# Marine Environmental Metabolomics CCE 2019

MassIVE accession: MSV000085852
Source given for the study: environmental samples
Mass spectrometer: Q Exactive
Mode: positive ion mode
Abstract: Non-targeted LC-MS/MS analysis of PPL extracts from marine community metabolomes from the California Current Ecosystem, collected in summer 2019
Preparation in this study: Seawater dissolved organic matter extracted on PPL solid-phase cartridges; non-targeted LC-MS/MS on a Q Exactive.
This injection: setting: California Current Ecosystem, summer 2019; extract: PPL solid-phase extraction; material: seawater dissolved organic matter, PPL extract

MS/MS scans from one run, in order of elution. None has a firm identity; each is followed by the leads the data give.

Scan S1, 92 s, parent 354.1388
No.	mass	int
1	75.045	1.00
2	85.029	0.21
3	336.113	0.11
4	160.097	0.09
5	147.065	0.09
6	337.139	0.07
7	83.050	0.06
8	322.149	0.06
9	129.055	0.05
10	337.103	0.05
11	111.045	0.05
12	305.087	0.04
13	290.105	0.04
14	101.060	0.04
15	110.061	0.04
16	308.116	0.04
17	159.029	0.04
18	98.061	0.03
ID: Ion C13H24NO10+, likely [M+NH4]+ of C13H20O10; structure open.
Peaks: 75.045: C3H7O2+; 83.050: C5H7O+; 85.029: C4H5O2+; 101.060: C5H9O2+; 111.045: C6H7O2+; 129.055: C6H9O3+; 147.065: C6H11O4+; 160.097: C7H14NO3+; 305.087: C12H17O9+

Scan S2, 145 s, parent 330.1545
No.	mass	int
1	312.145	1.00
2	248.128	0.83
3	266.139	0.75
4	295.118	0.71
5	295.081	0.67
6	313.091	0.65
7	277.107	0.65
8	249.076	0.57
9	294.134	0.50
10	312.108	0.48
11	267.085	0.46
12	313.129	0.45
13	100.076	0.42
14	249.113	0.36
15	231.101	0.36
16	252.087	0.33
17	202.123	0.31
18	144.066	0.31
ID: Ion C15H24NO7+, likely [M+H]+ of C15H23NO7; structure open.
Peaks: 100.076: C5H10NO+; 144.066: C6H10NO3+; 202.123: C13H16NO+; 231.101: C14H15O3+; 249.076: C13H13O5+; 249.113: C14H17O4+; 252.087: C12H14NO5+; 266.139: C14H20NO4+; 277.107: C15H17O5+; 294.134: C15H20NO5+; 295.118: C15H19O6+; 312.145: C15H22NO6+; 313.129: C15H21O7+

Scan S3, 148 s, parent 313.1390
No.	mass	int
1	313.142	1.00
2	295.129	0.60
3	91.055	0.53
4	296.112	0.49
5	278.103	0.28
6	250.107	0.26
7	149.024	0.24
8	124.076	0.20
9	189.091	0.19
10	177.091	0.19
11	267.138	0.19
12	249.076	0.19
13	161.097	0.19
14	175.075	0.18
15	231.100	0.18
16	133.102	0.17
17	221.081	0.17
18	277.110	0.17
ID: Mass differences fit NH3 to 296.112, H2O to 295.129, H2O + NH3 to 278.103. Fragments with one fitting formula: 133.102 C10H13+, 124.076 C7H10NO+, 91.055 C7H7+. Possible markers: 91.055 (benzyl or tropylium). Formula: undetermined. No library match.

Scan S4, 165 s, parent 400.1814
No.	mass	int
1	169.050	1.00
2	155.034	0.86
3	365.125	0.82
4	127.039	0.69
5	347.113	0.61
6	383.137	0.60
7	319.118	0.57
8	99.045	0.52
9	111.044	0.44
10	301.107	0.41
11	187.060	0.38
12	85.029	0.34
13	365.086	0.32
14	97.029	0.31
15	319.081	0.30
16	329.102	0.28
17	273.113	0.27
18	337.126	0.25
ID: Fragments with one fitting formula: 127.039 C6H7O3+, 111.044 C6H7O2+, 99.045 C5H7O2+, 97.029 C5H5O2+, 85.029 C4H5O2+. Formula: undetermined. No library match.

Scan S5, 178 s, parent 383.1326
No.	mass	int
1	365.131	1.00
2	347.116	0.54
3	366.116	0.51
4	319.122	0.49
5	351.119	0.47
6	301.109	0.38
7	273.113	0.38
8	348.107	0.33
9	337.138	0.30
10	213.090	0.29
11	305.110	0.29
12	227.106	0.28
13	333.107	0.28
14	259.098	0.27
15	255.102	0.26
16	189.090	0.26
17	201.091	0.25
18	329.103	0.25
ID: Formula: undetermined. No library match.

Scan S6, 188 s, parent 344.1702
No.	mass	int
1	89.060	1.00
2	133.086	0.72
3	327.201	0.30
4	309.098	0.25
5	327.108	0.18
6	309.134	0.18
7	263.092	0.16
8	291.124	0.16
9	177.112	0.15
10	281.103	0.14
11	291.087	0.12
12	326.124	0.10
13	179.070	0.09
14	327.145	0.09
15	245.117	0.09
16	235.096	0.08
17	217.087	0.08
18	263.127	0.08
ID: Ion C16H26NO7+, likely [M+NH4]+ of C16H22O7; structure open.
Peaks: 89.060: C4H9O2+; 133.086: C6H13O3+; 177.112: C8H17O4+; 179.070: C10H11O3+; 217.087: C13H13O3+; 235.096: C13H15O4+; 245.117: C15H17O3+; 263.092: C14H15O5+; 281.103: C14H17O6+; 291.124: C16H19O5+; 309.134: C16H21O6+; 327.145: C16H23O7+

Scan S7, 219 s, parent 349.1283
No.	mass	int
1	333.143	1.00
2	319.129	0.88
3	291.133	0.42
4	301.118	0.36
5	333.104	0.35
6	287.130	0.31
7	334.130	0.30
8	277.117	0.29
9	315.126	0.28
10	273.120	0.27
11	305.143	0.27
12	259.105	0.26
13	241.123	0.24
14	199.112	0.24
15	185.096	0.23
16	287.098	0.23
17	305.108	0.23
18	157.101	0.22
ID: Ion formula probably C18H21O7+. Another ion of the same compound would help confirm this. Some main peaks are unassigned, so the spectrum may be mixed.

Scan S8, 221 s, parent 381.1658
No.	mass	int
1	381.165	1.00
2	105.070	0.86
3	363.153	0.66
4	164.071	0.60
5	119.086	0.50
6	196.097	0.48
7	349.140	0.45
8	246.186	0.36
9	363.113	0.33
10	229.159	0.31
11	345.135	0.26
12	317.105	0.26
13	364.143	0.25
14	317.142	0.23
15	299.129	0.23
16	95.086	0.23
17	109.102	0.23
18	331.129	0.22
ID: Ion C18H25N2O7+, likely [M+H]+ of C18H24N2O7; structure open. A better scan would help confirm this.
Peaks: 95.086: C7H11+; 105.070: C8H9+; 109.102: C8H13+; 119.086: C9H11+; 164.071: C9H10NO2+; 196.097: C10H14NO3+; 229.159: C16H21O+; 246.186: C16H24NO+; 331.129: C17H19N2O5+; 349.140: C17H21N2O6+; 381.165: C18H25N2O7+ precursor

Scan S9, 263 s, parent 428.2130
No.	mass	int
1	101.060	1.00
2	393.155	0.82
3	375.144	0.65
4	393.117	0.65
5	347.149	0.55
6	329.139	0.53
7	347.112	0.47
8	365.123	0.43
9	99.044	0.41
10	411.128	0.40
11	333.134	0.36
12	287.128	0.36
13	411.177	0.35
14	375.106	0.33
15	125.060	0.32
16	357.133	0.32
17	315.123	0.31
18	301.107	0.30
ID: Fragments with one fitting formula: 125.060 C7H9O2+, 101.060 C5H9O2+, 99.044 C5H7O2+. Formula: undetermined. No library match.

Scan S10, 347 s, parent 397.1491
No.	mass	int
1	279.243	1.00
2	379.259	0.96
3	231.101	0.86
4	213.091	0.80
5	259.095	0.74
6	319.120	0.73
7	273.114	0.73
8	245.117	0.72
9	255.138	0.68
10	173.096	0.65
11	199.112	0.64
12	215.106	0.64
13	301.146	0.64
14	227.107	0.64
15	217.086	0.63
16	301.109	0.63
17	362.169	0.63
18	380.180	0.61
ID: Ion C19H25O9+, likely [M+H]+ of C19H24O9; structure open. A better scan would help confirm this.
Peaks: 199.112: C14H15O+; 213.091: C14H13O2+; 215.106: C14H15O2+; 217.086: C13H13O3+; 227.107: C15H15O2+; 231.101: C14H15O3+; 245.117: C15H17O3+; 255.138: C17H19O2+; 301.109: C17H17O5+; 319.120: C17H19O6+

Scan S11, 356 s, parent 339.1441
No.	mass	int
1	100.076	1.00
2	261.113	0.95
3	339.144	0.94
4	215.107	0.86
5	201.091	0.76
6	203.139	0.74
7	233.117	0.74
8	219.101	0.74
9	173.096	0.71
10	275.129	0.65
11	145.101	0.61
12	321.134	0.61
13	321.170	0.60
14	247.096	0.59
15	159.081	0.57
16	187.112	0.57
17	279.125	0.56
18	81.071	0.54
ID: Ion C17H23O7+, likely [M+H]+ of C17H22O7; structure open.
Peaks: 81.071: C6H9+; 159.081: C11H11O+; 187.112: C13H15O+; 201.091: C13H13O2+; 215.107: C14H15O2+; 219.101: C13H15O3+; 233.117: C14H17O3+; 261.113: C15H17O4+; 275.129: C16H19O4+; 321.134: C17H21O6+; 339.144: C17H23O7+ precursor

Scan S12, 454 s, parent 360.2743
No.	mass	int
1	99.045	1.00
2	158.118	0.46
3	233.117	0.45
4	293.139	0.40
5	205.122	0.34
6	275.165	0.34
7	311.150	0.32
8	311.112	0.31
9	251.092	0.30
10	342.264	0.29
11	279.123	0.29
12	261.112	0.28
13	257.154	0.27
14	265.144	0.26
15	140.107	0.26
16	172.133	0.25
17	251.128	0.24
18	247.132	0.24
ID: Composition C19H38NO5+; not identified further.

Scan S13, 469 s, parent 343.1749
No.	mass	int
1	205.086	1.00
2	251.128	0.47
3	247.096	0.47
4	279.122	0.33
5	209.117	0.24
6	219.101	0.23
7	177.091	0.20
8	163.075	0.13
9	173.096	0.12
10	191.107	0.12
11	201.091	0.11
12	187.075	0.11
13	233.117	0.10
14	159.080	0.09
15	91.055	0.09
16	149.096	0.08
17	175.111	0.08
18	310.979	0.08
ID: Ion C17H27O7+, likely [M+H]+ of C17H26O7; structure open.
Peaks: 91.055: C7H7+; 149.096: C10H13O+; 159.080: C11H11O+; 163.075: C10H11O2+; 175.111: C12H15O+; 177.091: C11H13O2+; 187.075: C12H11O2+; 191.107: C12H15O2+; 209.117: C12H17O3+; 233.117: C14H17O3+; 247.096: C14H15O4+; 251.128: C14H19O4+; 279.122: C15H19O5+

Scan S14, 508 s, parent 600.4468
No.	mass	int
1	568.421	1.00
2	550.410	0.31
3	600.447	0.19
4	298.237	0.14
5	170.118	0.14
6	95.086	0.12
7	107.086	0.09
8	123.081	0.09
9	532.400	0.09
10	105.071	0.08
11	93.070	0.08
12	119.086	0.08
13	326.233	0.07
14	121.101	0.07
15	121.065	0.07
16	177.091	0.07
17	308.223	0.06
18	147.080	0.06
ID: Ion formula probably C33H62NO8+.
Peaks: 93.070: C7H9+; 95.086: C7H11+; 105.071: C8H9+; 107.086: C8H11+; 119.086: C9H11+; 121.065: C8H9O+; 121.101: C9H13+; 123.081: C8H11O+; 147.080: C10H11O+; 170.118: C9H16NO2+; 177.091: C11H13O2+; 308.223: C18H30NO3+; 326.233: C18H32NO4+; 532.400: C32H54NO5+; 550.410: C32H56NO6+; 568.421: C32H58NO7+; 600.447: C33H62NO8+ precursor

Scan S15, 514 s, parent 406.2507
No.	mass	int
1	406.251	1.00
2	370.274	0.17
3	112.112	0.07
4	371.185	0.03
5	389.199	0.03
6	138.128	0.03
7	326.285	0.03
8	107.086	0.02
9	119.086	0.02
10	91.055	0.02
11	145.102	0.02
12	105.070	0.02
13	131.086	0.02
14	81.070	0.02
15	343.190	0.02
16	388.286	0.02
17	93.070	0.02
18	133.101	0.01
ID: Mass differences fit HCl to 370.274, HPO3 to 326.285. Fragments with one fitting formula: 138.128 C9H16N+, 133.101 C10H13+, 131.086 C10H11+, 119.086 C9H11+, 112.112 C7H14N+, 107.086 C8H11+, 105.070 C8H9+, 93.070 C7H9+, 91.055 C7H7+, 81.070 C6H9+. Ranked ion formulas (unconfirmed): C24H37ClNO2+ 0.13. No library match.
